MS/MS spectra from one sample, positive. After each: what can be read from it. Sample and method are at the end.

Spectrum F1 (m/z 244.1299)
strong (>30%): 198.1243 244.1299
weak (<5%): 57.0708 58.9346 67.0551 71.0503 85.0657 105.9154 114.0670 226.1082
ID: The ion is C10H18N3O4+. Likely class: Carboxylic acids and derivatives. A better scan would help confirm this. Confidence 0.95. The spectrum may be mixed. Observed at 6.8 min.
Peak formulas, by exact mass: 57.0708: C4H9+ (loss of C6H9N3O4) | 67.0551: C5H7+ (loss of C5H11N3O4) | 85.0657: C5H9O+ (loss of C5H9N3O3) | 114.0670: C4H8N3O+ (loss of C6H10O3) | 198.1243: C9H16N3O2+ (loss of CH2O2) | 244.1299: C10H18N3O4+ (precursor)
Candidates, with the chance of each: glutaminylproline, NC(=O)CCC(N)C(=O)N1CCCC1C(=O)O as [M+H]+: 0.14 | PyroGlu-Pro, O=C1CCC(C(=O)N2CCCC2C(=O)O)N1 as [M+NH4]+: 0.08 | not listed: 0.78

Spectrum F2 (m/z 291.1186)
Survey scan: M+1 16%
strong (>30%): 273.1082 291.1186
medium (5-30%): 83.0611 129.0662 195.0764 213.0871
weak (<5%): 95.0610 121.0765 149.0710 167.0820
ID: Likely formula C11H18N2O7 ([M+H]+, ion C11H19N2O7+). Confidence 0.80. Observed at 11.7 min.
Peak formulas, by exact mass: 83.0611: C4H7N2+ | 95.0610: C5H7N2+ (loss of C6H12O7) | 121.0765: C7H9N2+ (loss of C4H10O7) | 129.0662: C5H9N2O2+ (loss of C6H10O5) | 149.0710: C8H9N2O+ (loss of C3H10O6) | 167.0820: C8H11N2O2+ (loss of C3H8O5) | 195.0764: C9H11N2O3+ (loss of C2H8O4) | 213.0871: C9H13N2O4+ (loss of C2H6O3) | 273.1082: C11H17N2O6+ (loss of H2O) | 291.1186: C11H19N2O7+ (precursor)

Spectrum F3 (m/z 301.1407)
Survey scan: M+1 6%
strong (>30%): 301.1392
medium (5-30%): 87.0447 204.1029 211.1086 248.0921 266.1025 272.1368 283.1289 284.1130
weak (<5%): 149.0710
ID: Formula candidates: C13H21N2O6+, score 0.79. Top candidate: [M+H]+ of C13H20N2O6. Under C13H21N2O6+: main product ions: 284.1130 C13H18NO6+, 283.1289 C13H19N2O5+, 266.1025 C13H16NO5+, 248.0921 C13H14NO4+, 211.1086 C10H15N2O3+, 204.1029 C12H14NO2+, 149.0710 C8H9N2O+, 87.0447 C4H7O2+. Precursor loses NH3 to 284.1130, H2O to 283.1289, H2O + NH3 to 266.1025. Observed at 8.4 min.

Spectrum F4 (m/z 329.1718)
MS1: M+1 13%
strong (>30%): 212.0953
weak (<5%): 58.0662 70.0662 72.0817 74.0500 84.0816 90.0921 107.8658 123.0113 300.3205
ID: Formula candidates: C15H25N2O6+, score 0.14. Observed at 12.0 min.

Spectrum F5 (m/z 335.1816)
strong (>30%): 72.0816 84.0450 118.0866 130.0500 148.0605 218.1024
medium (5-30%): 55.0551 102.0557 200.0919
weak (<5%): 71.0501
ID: Fragments with one fitting formula: 130.0500 C5H8NO3+, 118.0866 C5H12NO2+, 102.0557 C4H8NO2+, 84.0450 C4H6NO+, 72.0816 C4H10N+, 55.0551 C4H7+. Commonly read as 84.0450 (glutamate or glutamine fragment), though other structures fit. The spectrum may be mixed. Observed at 9.2 min.

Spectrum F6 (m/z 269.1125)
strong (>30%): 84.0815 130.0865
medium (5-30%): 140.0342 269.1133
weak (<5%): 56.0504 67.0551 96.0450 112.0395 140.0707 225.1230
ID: Likely formula C12H16N2O5 ([M+H]+, ion C12H17N2O5+). Likely class: Carboxylic acids and derivatives. Confidence 0.88. The spectrum may be mixed. Observed at 11.4 min.
Peak formulas, by exact mass: 56.0504: C3H6N+ | 84.0815: C5H10N+ (loss of C7H7NO5) | 130.0865: C6H12NO2+ (loss of C6H5NO3) | 140.0342: C6H6NO3+ (loss of C6H11NO2) | 269.1133: C12H17N2O5+ (precursor)
Candidates for C12H16N2O5 [M+H]+, with the chance of each: NC(CCCCn1cc(C(=O)O)ccc1=O)C(=O)O: 0.25 | NC(CCCCn1c(C(=O)O)cccc1=O)C(=O)O (in silico): 0.03 | not listed: 0.72

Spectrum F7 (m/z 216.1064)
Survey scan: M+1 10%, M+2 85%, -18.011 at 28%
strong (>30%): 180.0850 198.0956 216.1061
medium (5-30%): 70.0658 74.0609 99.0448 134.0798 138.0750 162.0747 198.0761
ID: The ion is C9H15N2O4+. The selected precursor is its M+1 isotope peak. Observed at 6.7 min.

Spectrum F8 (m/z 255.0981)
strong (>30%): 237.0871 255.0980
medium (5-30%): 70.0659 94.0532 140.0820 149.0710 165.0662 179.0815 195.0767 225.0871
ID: [M]+ of C11H15N2O5; best candidate, uncertain: Nicotinamide riboside, NC(=O)c1ccc[n+](C2OC(CO)C(O)C2O)c1. This spectrum alone may not be enough to confirm it. Confidence 0.53. The spectrum may be mixed. Observed at 8.3 min.
Peak formulas, by exact mass: 70.0659: C4H8N+ (loss of C7H7NO5) | 94.0532: C5H6N2+• | 149.0710: C8H9N2O+ (loss of C3H6O4) | 165.0662: C8H9N2O2+ (loss of C3H6O3) | 179.0815: C9H11N2O2+ (loss of C2H4O3) | 195.0767: C9H11N2O3+ (loss of C2H4O2) | 225.0871: C10H13N2O4+ (loss of CH2O) | 237.0871: C11H13N2O4+ (loss of H2O) | 255.0980: C11H15N2O5+ (precursor)
Candidates for C11H15N2O5 [M]+, with the chance of each: Nicotinamide riboside, NC(=O)c1ccc[n+](C2OC(CO)C(O)C2O)c1: 0.53 | not listed: 0.47

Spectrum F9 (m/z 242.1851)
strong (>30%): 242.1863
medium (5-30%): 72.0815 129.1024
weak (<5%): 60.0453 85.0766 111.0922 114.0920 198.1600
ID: Best ion formula, uncertain: C12H24N3O2+. Confidence 0.71. Observed at 11.9 min.
Peak formulas, by exact mass: 60.0453: C2H6NO+ (loss of C10H18N2O) | 72.0815: C4H10N+ (loss of C8H14N2O2) | 85.0766: C4H9N2+ (loss of C8H15NO2) | 111.0922: C6H11N2+ (loss of C6H13NO2) | 114.0920: C6H12NO+ (loss of C6H12N2O) | 129.1024: C6H13N2O+ (loss of C6H11NO) | 198.1600: C10H20N3O+ (loss of C2H4O) | 242.1863: C12H24N3O2+ (precursor)

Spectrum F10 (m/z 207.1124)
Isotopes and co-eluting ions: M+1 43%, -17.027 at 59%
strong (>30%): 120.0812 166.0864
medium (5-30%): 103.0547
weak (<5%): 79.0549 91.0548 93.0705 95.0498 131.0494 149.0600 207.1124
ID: Fragments with one fitting formula: 120.0812 C8H10N+, 103.0547 C8H7+. Commonly read as 120.0812 (phenylalanine immonium), though other structures fit. Observed at 7.1 min.

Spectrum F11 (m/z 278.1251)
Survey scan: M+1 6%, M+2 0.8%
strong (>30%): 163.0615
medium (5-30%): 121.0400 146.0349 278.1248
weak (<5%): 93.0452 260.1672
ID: [M+H]+ of C12H15N5O3, probably Queuine, Nc1nc2[nH]cc(CNC3C=CC(O)C3O)c2c(=O)[nH]1. Likely class: Pyrrolopyrimidines. Confidence 0.83. Observed at 13.2 min.
Peak formulas, by exact mass: 121.0400: C6H5N2O+ (loss of C6H11N3O2) | 146.0349: C7H4N3O+ (loss of C5H12N2O2) | 163.0615: C7H7N4O+ (piece *Cc1c[nH]c2nc(N)[nH]c(=O)c12) | 278.1248: C12H16N5O3+ (precursor)
Candidates for C12H15N5O3 [M+H]+, with the chance of each: Queuine, Nc1nc2[nH]cc(CNC3C=CC(O)C3O)c2c(=O)[nH]1: 0.83 | not listed: 0.17

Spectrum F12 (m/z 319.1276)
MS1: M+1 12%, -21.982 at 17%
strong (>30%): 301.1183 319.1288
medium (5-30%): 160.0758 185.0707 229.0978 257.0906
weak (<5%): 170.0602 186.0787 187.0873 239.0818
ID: Likely formula C16H18N2O5 ([M+H]+, ion C16H19N2O5+). Confidence 0.81. Observed at 4.9 min.
Peak formulas, by exact mass: 160.0758: C10H10NO+ (loss of C6H9NO4) | 170.0602: C11H8NO+ (loss of C5H11NO4) | 185.0707: C11H9N2O+ (loss of C5H10O4) | 229.0978: C13H13N2O2+ (loss of C3H6O3) | 301.1183: C16H17N2O4+ (loss of H2O) | 319.1288: C16H19N2O5+ (precursor)

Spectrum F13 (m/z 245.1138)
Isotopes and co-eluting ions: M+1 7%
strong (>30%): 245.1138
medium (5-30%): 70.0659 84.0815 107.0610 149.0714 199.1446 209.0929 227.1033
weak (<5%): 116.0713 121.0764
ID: Best ion formula, uncertain: C10H17N2O5+. Confidence 0.53. Observed at 9.8 min.
Peak formulas, by exact mass: 70.0659: C4H8N+ (loss of C6H9NO5) | 84.0815: C5H10N+ (loss of C5H7NO5) | 107.0610: C6H7N2+ (loss of C4H10O5) | 116.0713: C5H10NO2+ (loss of C5H7NO3) | 121.0764: C7H9N2+ (loss of C3H8O5) | 149.0714: C8H9N2O+ (loss of C2H8O4) | 209.0929: C10H13N2O3+ (loss of 2 H2O) | 227.1033: C10H15N2O4+ (loss of H2O) | 245.1138: C10H17N2O5+ (precursor)

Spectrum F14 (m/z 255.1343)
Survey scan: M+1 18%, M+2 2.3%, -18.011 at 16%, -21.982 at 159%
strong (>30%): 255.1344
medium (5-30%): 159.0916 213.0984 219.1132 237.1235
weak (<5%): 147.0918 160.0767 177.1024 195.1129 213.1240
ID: Best ion formula, uncertain: C12H19N2O4+. Confidence 0.55. Observed at 5.7 min.
Peak formulas, by exact mass: 147.0918: C9H11N2+ (loss of C3H8O4) | 159.0916: C10H11N2+ (loss of C2H8O4) | 160.0767: C10H10NO+ (loss of C2H9NO3) | 177.1024: C10H13N2O+ (loss of C2H6O3) | 195.1129: C10H15N2O2+ (loss of C2H4O2) | 213.1240: C10H17N2O3+ (loss of C2H2O) | 219.1132: C12H15N2O2+ (loss of 2 H2O) | 237.1235: C12H17N2O3+ (loss of H2O) | 255.1344: C12H19N2O4+ (precursor)

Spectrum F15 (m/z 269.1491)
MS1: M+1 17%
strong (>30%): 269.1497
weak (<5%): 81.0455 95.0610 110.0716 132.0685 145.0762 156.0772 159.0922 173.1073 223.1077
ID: Precursor loses C2H6O to 223.1077. Fragments with one fitting formula: 95.0610 C5H7N2+, 81.0455 C4H5N2+. Observed at 6.9 min.

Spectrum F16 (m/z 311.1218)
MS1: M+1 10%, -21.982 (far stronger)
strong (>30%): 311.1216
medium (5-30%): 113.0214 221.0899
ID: Best ion formula, uncertain: C12H20N2NaO6+. Confidence 0.58. Observed at 8.4 min.
Peak formulas, by exact mass: 113.0214: C3H6NaO3+ (loss of C9H14N2O3) | 221.0899: C9H14N2NaO3+ (loss of C3H6O3) | 311.1216: C12H20N2NaO6+ (precursor)
Candidates for C12H20N2O6 [M+Na]+, with the chance of each: 4-[5-(2,3,4-trihydroxybutyl)pyrazin-2-yl]butane-1,2,3-triol, OCC(O)C(O)Cc1cnc(CC(O)C(O)CO)cn1 (in silico): 0.12 | 4-[6-(2,3,4-trihydroxybutyl)pyrazin-2-yl]butane-1,2,3-triol, OCC(O)C(O)Cc1cncc(CC(O)C(O)CO)n1: 0.04 | not listed: 0.84

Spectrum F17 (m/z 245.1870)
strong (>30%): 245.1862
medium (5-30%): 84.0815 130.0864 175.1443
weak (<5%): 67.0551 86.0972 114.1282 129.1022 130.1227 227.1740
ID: Likely formula C12H24N2O3 ([M+H]+, ion C12H25N2O3+). Likely class: Carboxylic acids and derivatives. Confidence 0.78. The spectrum may be mixed. Observed at 7.1 min.
Peak formulas, by exact mass: 67.0551: C5H7+ (loss of C7H18N2O3) | 84.0815: C5H10N+ (loss of C7H15NO3) | 86.0972: C5H12N+ (loss of C7H13NO3) | 114.1282: C7H16N+ (loss of C5H9NO3) | 129.1022: C6H13N2O+ (loss of C6H12O2) | 130.0864: C6H12NO2+ (loss of C6H13NO) | 130.1227: C7H16NO+ (loss of C5H9NO2) | 175.1443: C8H19N2O2+ (loss of C4H6O) | 245.1862: C12H25N2O3+ (precursor)
Candidates for C12H24N2O3 [M+H]+, with the chance of each: CCCC(=O)NC(CCCCN(C)C)C(=O)O (in silico): 0.14 | 6-amino-2-(hexanoylamino)hexanoic acid, CCCCCC(=O)NC(CCCCN)C(=O)O: 0.06 | not listed: 0.80

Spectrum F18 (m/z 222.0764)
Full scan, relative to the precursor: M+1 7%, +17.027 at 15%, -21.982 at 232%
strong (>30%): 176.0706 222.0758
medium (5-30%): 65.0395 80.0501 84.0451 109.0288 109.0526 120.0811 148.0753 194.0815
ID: Best ion formula, uncertain: C11H12NO4+. This spectrum alone may not be enough to confirm it. Confidence 0.84. Observed at 4.7 min.
Peak formulas, by exact mass: 65.0395: C5H5+ (loss of C6H7NO4) | 80.0501: C5H6N+ (loss of C6H6O4) | 84.0451: C4H6NO+ (loss of C7H6O3) | 109.0288: C6H5O2+ (loss of C5H7NO2) | 109.0526: C6H7NO+• | 120.0811: C8H10N+ (loss of C3H2O4) | 148.0753: C9H10NO+ (loss of C2H2O3) | 176.0706: C10H10NO2+ (loss of CH2O2) | 194.0815: C10H12NO3+ (loss of CO) | 222.0758: C11H12NO4+ (precursor)
Candidates for C11H11NO4 [M+H]+, with the chance of each: 1-(4-hydroxyphenyl)-5-oxopyrrolidine-2-carboxylic acid, O=C(O)C1CCC(=O)N1c1ccc(O)cc1: 0.27 | not listed: 0.73

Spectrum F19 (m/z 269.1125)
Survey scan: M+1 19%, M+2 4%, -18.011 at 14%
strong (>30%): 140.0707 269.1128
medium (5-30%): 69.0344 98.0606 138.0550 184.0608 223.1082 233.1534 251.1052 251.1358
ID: Formula candidates: C12H17N2O5+, score 0.89. Top candidate: [M+H]+ of C12H16N2O5. Under C12H17N2O5+: fragment formulas: 223.1082 C11H15N2O3+, 184.0608 C8H10NO4+, 140.0707 C7H10NO2+, 138.0550 C7H8NO2+, 98.0606 C5H8NO+, 69.0344 C4H5O+. Precursor loses CH2O2 to 223.1082, C5H7NO3 to 140.0707. Observed at 4.9 min.

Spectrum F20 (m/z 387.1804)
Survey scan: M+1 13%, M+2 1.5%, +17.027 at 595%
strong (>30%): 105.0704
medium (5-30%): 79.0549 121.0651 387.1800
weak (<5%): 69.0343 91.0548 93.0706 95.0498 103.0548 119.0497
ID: [M+H]+ of C22H26O6; best candidate, uncertain: Cc1ccc(C2OC3COC(c4ccc(C)cc4)OC3C(C(O)CO)O2)cc1. Confidence 0.50. Observed at 3.0 min.
Peak formulas, by exact mass: 79.0549: C6H7+ | 105.0704: C8H9+ | 121.0651: C8H9O+ | 387.1800: C22H27O6+ (precursor)
Candidates for C22H26O6 [M+H]+, with the chance of each: Cc1ccc(C2OC3COC(c4ccc(C)cc4)OC3C(C(O)CO)O2)cc1: 0.50 | Cc1ccc(C2OCC(C3OC(c4ccc(C)cc4)OC3C(O)CO)O2)cc1: 0.05 | Cc1ccc(C2OCC(C(O)C(O)C3COC(c4ccc(C)cc4)O3)O2)cc1: 0.04 | not listed: 0.41

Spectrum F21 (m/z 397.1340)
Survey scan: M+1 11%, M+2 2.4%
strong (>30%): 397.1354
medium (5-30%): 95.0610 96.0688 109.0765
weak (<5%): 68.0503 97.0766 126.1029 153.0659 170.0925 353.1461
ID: Formula candidates: C16H21N4O8+, score 0.15. Precursor loses CO2 to 353.1461. Fragments with one fitting formula: 109.0765 C6H9N2+, 97.0766 C5H9N2+, 95.0610 C5H7N2+, 68.0503 C4H6N+. Observed at 9.7 min.

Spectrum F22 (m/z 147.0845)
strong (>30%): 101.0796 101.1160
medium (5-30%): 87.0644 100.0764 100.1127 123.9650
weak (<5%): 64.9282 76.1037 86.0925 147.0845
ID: The ion is C6H12NO3+. The selected precursor is its M+1 isotope peak. The spectrum may be mixed. Observed at 6.8 min.

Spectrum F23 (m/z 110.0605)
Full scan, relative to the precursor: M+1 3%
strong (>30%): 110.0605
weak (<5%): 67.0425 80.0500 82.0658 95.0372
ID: Likely formula C6H7NO ([M+H]+, ion C6H8NO+). Confidence 0.86. Observed at 6.6 min.
Peak formulas, by exact mass: 80.0500: C5H6N+ (loss of CH2O) | 82.0658: C5H8N+ (loss of CO) | 95.0372: C5H5NO+• | 110.0605: C6H8NO+ (precursor)
Candidates for C6H7NO [M+H]+, with the chance of each: Cn1cccc1C=O: 0.25 | 3-Hydroxy-2-methylpyridine, Cc1ncccc1O: 0.10 | 6-Methyl-3-hydroxypyridine, Cc1ccc(O)cn1: 0.03 | not listed: 0.62

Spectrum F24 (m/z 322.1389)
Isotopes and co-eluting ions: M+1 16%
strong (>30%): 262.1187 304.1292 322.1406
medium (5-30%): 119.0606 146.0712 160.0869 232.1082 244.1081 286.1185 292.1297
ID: Formula candidates: C15H20N3O5+, score 0.67. Top candidate: [M+H]+ of C15H19N3O5. Under C15H20N3O5+: fragment formulas: 304.1292 C15H18N3O4+, 292.1297 C14H18N3O4+, 286.1185 C15H16N3O3+, 262.1187 C13H16N3O3+, 244.1081 C13H14N3O2+, 232.1082 C12H14N3O2+, 160.0869 C9H10N3+, 146.0712 C8H8N3+, 119.0606 C7H7N2+. Precursor loses H2O to 304.1292, 2 H2O to 286.1185, C2H4O2 to 262.1187. Observed at 7.9 min.

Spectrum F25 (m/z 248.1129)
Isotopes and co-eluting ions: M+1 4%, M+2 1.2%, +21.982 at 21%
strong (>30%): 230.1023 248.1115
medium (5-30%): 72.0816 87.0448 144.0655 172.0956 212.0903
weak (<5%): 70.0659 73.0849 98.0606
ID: Likely formula C10H17NO6 ([M+H]+, ion C10H18NO6+). A better scan would help confirm this. Confidence 0.91. Observed at 10.6 min.
Peak formulas, by exact mass: 70.0659: C4H8N+ (loss of C6H10O6) | 72.0816: C4H10N+ (loss of C6H8O6) | 87.0448: C4H7O2+ (loss of C6H11NO4) | 98.0606: C5H8NO+ (loss of C5H10O5) | 144.0655: C6H10NO3+ (loss of C4H8O3) | 230.1023: C10H16NO5+ (loss of H2O) | 248.1115: C10H18NO6+ (precursor)
Candidates for C10H17NO6 [M+H]+, with the chance of each: CC(O)C(NC(=O)CCCCC(=O)O)C(=O)O (in silico): 0.12 | CC(CCC(=O)O)C(=O)NC(C(=O)O)C(C)O: 0.05 | not listed: 0.83

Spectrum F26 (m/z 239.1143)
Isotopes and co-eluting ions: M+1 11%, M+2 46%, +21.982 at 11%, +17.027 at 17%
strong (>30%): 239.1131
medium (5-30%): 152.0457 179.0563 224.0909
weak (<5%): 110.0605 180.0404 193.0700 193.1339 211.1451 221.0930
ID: Best ion formula, uncertain: C10H15N4O3+. This spectrum alone may not be enough to confirm it. Confidence 0.70. Observed at 5.9 min.
Peak formulas, by exact mass: 110.0605: C6H8NO+ (loss of C4H7N3O2) | 152.0457: C6H6N3O2+ (loss of C4H9NO) | 179.0563: C7H7N4O2+ (loss of C3H8O) | 180.0404: C7H6N3O3+ (loss of C3H9N) | 224.0909: C9H12N4O3+• | 239.1131: C10H15N4O3+ (precursor)

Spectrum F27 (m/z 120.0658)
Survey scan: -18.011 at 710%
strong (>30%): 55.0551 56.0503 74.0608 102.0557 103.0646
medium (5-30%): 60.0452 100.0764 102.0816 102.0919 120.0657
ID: Best ion formula, uncertain: C4H10NO3+. This spectrum alone may not be enough to confirm it. Confidence 0.81. Observed at 11.8 min.
Peak formulas, by exact mass: 56.0503: C3H6N+ (loss of CH2O2 + H2O) | 60.0452: C2H6NO+ (loss of C2H4O2) | 74.0608: C3H8NO+ (loss of CH2O2) | 102.0557: C4H8NO2+ (loss of H2O) | 120.0657: C4H10NO3+ (precursor)
Candidates for C4H9NO3 [M+H]+, with the chance of each: threonine, CC(O)C(N)C(=O)O: 0.12 | not listed: 0.88

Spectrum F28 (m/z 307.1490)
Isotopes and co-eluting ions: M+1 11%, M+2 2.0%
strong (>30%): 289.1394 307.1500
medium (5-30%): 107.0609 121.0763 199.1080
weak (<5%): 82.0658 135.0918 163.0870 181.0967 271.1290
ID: Likely formula C12H22N2O7 ([M+H]+, ion C12H23N2O7+). A better scan would help confirm this. Confidence 0.77. Observed at 11.3 min.
Peak formulas, by exact mass: 82.0658: C5H8N+ | 107.0609: C6H7N2+ | 121.0763: C7H9N2+ (loss of C5H14O7) | 135.0918: C8H11N2+ (loss of C4H12O7) | 163.0870: C9H11N2O+ (loss of C3H12O6) | 181.0967: C9H13N2O2+ (loss of C3H10O5) | 199.1080: C9H15N2O3+ (loss of C3H8O4) | 271.1290: C12H19N2O5+ (loss of 2 H2O) | 289.1394: C12H21N2O6+ (loss of H2O) | 307.1500: C12H23N2O7+ (precursor)

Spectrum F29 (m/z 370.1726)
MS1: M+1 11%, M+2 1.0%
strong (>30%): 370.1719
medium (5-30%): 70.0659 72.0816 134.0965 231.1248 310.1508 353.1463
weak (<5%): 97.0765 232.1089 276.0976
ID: Formula candidates: C15H24N5O6+, score 0.56. Top candidate: [M+H]+ of C15H23N5O6. Under C15H24N5O6+: main product ions: 353.1463 C15H21N4O6+, 310.1508 C13H20N5O4+, 276.0976 C13H14N3O4+, 232.1089 C12H14N3O2+, 231.1248 C12H15N4O+, 134.0965 C9H12N+, 97.0765 C5H9N2+, 72.0816 C4H10N+, 70.0659 C4H8N+. Precursor loses NH3 to 353.1463, C2H4O2 to 310.1508. Observed at 12.6 min.

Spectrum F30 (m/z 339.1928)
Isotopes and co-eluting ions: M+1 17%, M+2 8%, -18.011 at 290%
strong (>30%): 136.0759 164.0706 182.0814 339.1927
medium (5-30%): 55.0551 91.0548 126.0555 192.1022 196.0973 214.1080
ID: Best ion formula, uncertain: C17H27N2O5+. This ion alone may not settle the call. Confidence 0.59. Observed at 3.5 min.
Peak formulas, by exact mass: 55.0551: C4H7+ | 91.0548: C7H7+ | 126.0555: C6H8NO2+ | 136.0759: C8H10NO+ | 164.0706: C9H10NO2+ (loss of C8H17NO3) | 182.0814: C9H12NO3+ (loss of C8H15NO2) | 192.1022: C11H14NO2+ (loss of C6H13NO3) | 196.0973: C10H14NO3+ (loss of C7H13NO2) | 214.1080: C10H16NO4+ (loss of C7H11NO) | 339.1927: C17H27N2O5+ (precursor)

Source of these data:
Organism or sample type: Homo sapiens
MS platform: Thermo Q Exactive HF hybrid Orbitrap
Preparation in this study: Stool polar metabolite extraction at 10 mg/mL; HILIC (SeQuant ZIC-pHILIC) LC-MS/MS on Thermo Q Exactive HF with data-dependent acquisition.
Material: feces
Clinical group: not peanut allergic (tolerant)
Run details: allergic infant: Tolerant 8 yrs; chromatography: HILIC; SeQuant ZIC-pHILIC (150 x 2.1 mm,5um)
Project: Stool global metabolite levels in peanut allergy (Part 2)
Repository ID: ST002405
